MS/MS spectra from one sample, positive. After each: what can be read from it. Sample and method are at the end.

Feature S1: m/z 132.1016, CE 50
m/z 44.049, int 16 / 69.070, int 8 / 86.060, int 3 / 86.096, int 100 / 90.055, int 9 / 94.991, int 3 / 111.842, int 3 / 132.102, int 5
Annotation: [M+H]+ of C6H13NO2; probably Leucine, CC(C)CC(N)C(=O)O or a near isomer. Likely class: Carboxylic acids and derivatives. (p = 0.82). RT 9.9 min.
Annotated peaks: 132.102: C6H14NO2+ (precursor); 90.055: C3H8NO2+ loss of C3H6; 86.096: C5H12N+ loss of CH2O2; 69.070: C5H9+ loss of CH5NO2; 44.049: C2H6N+ loss of C4H8O2
Possible structures for C6H13NO2 [M+H]+ (probability): 0.82 Leucine, CC(C)CC(N)C(=O)O; 0.18 something else

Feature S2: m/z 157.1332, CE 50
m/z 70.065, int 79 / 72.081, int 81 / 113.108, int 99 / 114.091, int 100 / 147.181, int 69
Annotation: C8H17N2O+; most likely C8H16N2O as [M+H]+. No structure assigned. (p = 0.90). RT 9.9 min.
Annotated peaks: 114.091: C6H12NO+ loss of C2H5N; 113.108: C6H13N2+ loss of C2H4O; 72.081: C4H10N+ loss of C4H7NO; 70.065: C4H8N+ loss of C4H9NO

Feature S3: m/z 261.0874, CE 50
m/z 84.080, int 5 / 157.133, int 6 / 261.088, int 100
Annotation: Best structure, with high confidence: 4-(2-Hydroxyethyl)-1-piperazineethanesulfonic acid, O=S(=O)(O)CCN1CCN(CCO)CC1 (C8H18N2O4S, [M+Na]+). A better scan would help confirm this. (p = 0.91). RT 9.9 min.
Annotated peaks: 261.088: C8H18N2NaO4S+ (precursor); 157.133: C8H17N2O+; 84.080: C5H10N+
Possible structures for C8H18N2O4S [M+Na]+ (probability): 0.91 4-(2-Hydroxyethyl)-1-piperazineethanesulfonic acid, O=S(=O)(O)CCN1CCN(CCO)CC1; 0.09 something else

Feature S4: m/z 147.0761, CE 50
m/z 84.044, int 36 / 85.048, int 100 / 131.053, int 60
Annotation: Ion formula C5H11N2O3+; adduct and structure open. Some main peaks are unassigned, so the spectrum may be mixed. RT 9.9 min.

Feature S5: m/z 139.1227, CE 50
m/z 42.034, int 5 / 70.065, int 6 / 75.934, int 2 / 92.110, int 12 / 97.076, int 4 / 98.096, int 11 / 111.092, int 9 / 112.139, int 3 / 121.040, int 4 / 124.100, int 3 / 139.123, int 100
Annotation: Ion formula C8H15N2+; adduct and structure open. (p = 1.00). RT 9.9 min.
Annotated peaks: 139.123: C8H15N2+ (precursor); 111.092: C6H11N2+ loss of C2H4; 98.096: C6H12N+ loss of C2H3N; 97.076: C5H9N2+ loss of C3H6; 70.065: C4H8N+ loss of C4H7N; 42.034: C2H4N+ loss of C6H11N

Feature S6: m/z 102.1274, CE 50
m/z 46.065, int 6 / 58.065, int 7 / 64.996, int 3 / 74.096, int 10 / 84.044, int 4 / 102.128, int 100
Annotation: C6H16N+; most likely C6H15N as [M+H]+. No structure assigned. (p = 0.83). RT 9.9 min.
Annotated peaks: 102.128: C6H16N+ (precursor); 74.096: C4H12N+ loss of C2H4; 58.065: C3H8N+ loss of C3H8; 46.065: C2H8N+ loss of C4H8
Possible structures for C6H15N [M+H]+ (probability): 0.42 Triethylamine, CCN(CC)CC; 0.16 hexylamine, CCCCCCN; 0.04 methanidyl(pentan-2-yl)azanium, [CH2-][NH2+]C(C)CCC; 0.38 something else

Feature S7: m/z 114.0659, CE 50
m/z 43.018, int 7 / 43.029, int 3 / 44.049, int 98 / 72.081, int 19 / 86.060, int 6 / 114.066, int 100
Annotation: Likely Creatinine, CN1CC(=O)NC1=N (C4H7N3O, [M+H]+). (p = 0.87). RT 9.9 min.
Annotated peaks: 114.066: C4H8N3O+ (precursor); 44.049: C2H6N+ loss of C2H2N2O; 43.018: C2H3O+ loss of C2H5N3
Possible structures for C4H7N3O [M+H]+ (probability): 0.87 Creatinine, CN1CC(=O)NC1=N; 0.13 something else

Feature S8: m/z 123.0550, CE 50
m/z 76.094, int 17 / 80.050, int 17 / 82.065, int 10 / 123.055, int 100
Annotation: C6H7N2O+; most likely C6H6N2O as [M+H]+. No structure assigned. RT 9.9 min.

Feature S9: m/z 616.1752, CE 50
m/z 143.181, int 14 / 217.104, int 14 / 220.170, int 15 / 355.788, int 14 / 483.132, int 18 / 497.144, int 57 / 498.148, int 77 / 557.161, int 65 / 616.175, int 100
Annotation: Ranked ion formulas (unconfirmed): C35H29F3NO4S+, score 0.24. RT 9.9 min.

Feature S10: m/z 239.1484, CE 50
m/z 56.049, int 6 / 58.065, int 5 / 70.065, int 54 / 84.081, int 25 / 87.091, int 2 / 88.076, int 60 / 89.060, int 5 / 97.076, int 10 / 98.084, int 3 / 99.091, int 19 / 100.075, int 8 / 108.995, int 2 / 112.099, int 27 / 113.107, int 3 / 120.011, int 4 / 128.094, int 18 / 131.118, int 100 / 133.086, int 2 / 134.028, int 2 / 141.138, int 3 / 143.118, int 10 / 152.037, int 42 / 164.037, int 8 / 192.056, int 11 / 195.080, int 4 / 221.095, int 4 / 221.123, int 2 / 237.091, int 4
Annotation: Small ions: 143.118 C7H15N2O+, 131.118 C6H15N2O+, 100.075 C5H10NO+, 99.091 C5H11N2+, 97.076 C5H9N2+, 89.060 C4H9O2+, 88.076 C4H10NO+, 84.081 C5H10N+, 70.065 C4H8N+, 56.049 C3H6N+. The spectrum may be mixed. RT 9.9 min.

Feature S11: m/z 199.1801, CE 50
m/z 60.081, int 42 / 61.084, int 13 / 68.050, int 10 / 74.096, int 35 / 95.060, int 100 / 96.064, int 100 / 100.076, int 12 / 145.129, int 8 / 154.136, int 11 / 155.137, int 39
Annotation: Tentative composition C11H23N2O+. (p = 0.54) The spectrum may be mixed. RT 9.9 min.
Annotated peaks: 100.076: C5H10NO+ loss of C6H13N; 95.060: C5H7N2+; 74.096: C4H12N+; 68.050: C4H6N+; 60.081: C3H10N+

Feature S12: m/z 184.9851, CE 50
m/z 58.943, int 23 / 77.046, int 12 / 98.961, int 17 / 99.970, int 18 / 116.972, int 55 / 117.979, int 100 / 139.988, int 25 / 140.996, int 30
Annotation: Reads as inorganic or metal-containing ion. (p = 0.80). RT 9.9 min.

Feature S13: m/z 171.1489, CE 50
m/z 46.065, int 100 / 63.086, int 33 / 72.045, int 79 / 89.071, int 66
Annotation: C9H19N2O+; most likely C9H18N2O as [M+H]+. No structure assigned. Likely class: Organic carbonic acids and derivatives. (p = 0.88). RT 9.9 min.
Annotated peaks: 89.071: C3H9N2O+ loss of C6H10; 72.045: C3H6NO+ loss of C6H13N; 46.065: C2H8N+
Possible structures for C9H18N2O [M+H]+ (probability): 0.10 1-Cyclohexyl-3-ethylurea, CCNC(=O)NC1CCCCC1; 0.05 3-Cyclohexyl-1,1-dimethylurea, CN(C)C(=O)NC1CCCCC1; 0.85 something else

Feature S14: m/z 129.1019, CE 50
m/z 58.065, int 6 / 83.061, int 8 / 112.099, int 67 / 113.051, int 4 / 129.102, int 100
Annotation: C6H13N2O+; most likely C6H12N2O as [M+H]+. No structure assigned. (p = 0.72). RT 9.9 min.
Annotated peaks: 129.102: C6H13N2O+ (precursor); 83.061: C4H7N2+ loss of C2H6O; 58.065: C3H8N+ loss of C3H5NO
Possible structures (probability): 0.15 1-ethyl-3-methyl-4,5-dihydroimidazol-1-ium-4-ol, CC[N+]1=CN(C)C(O)C1 as [M]+; 0.04 4-hydroxy-1,5-dimethyl-2,3-dihydropyrazine, CC1=CN(C)CCN1O as [M+H]+; 0.81 something else

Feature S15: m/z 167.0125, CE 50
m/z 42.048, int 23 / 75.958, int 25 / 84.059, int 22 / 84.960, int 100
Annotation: Reads as inorganic or metal-containing ion. (p = 0.65) The spectrum may be mixed. RT 9.9 min.

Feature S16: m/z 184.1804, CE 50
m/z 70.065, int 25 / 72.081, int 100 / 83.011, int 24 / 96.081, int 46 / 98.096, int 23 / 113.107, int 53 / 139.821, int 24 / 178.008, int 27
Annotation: C10H22N3+; most likely C10H21N3 as [M+H]+. No structure assigned. (p = 0.88). RT 9.9 min.
Annotated peaks: 113.107: C6H13N2+ loss of C4H9N; 98.096: C6H12N+ loss of C4H10N2; 96.081: C6H10N+ loss of C4H12N2; 72.081: C4H10N+; 70.065: C4H8N+
Possible structures for C10H21N3 [M+H]+ (probability): 0.18 N'-(3,4,5,6-tetrahydro-2H-azepin-7-yl)butane-1,4-diamine, NCCCCNC1=NCCCCC1; 0.82 something else

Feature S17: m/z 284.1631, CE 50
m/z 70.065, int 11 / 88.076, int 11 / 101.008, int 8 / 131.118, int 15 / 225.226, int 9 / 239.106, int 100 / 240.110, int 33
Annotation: Mass differences fit C2H7N to 239.106. Small ions: 131.118 C6H15N2O+, 88.076 C4H10NO+, 70.065 C4H8N+. RT 9.9 min.

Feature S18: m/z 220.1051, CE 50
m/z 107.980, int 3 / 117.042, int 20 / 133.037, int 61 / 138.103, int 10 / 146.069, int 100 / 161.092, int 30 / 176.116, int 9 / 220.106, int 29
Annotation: Tentatively Hercynine, C[N+](C)(C)C(Cc1cnc[nH]1)C(=O)[O-] (C9H15N3O2, [M+Na]+). (p = 0.58). RT 9.9 min.
Annotated peaks: 220.106: C9H15N3NaO2+ (precursor); 176.116: C8H15N3Na+ loss of CO2; 146.069: C6H9N3Na+ loss of C3H6O2; 138.103: C7H12N3+ loss of C2H3NaO2; 133.037: C5H6N2NaO+ loss of C4H9NO; 117.042: C5H6N2Na+
Possible structures for C9H15N3O2 [M+Na]+ (probability): 0.58 Hercynine, C[N+](C)(C)C(Cc1cnc[nH]1)C(=O)[O-]; 0.42 something else

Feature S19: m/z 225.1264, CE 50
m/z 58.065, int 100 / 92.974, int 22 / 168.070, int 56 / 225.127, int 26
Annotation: Ion formula C8H21N2O3S+; adduct and structure open. A better scan would help confirm this. (p = 0.97). RT 9.9 min.
Annotated peaks: 225.127: C8H21N2O3S+ (precursor); 168.070: C5H14NO3S+ loss of C3H7N; 58.065: C3H8N+
Possible structures for C8H21N2O3S [M]+ (probability): 0.30 3-aminopropyl-dimethyl-(3-sulfopropyl)azanium, C[N+](C)(CCCN)CCCS(=O)(=O)O; 0.70 something else

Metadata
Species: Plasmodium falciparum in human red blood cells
MS platform: Thermo Orbitrap Exploris 240
This injection: time: 12 h; health: infected; material: red blood cells; strain: PfD7-GFP; dose: 41 µM; chromatography: HILIC; Atlantis Premier BEH Z-HILIC (100 x 2.1mm, 1.7um)
Study: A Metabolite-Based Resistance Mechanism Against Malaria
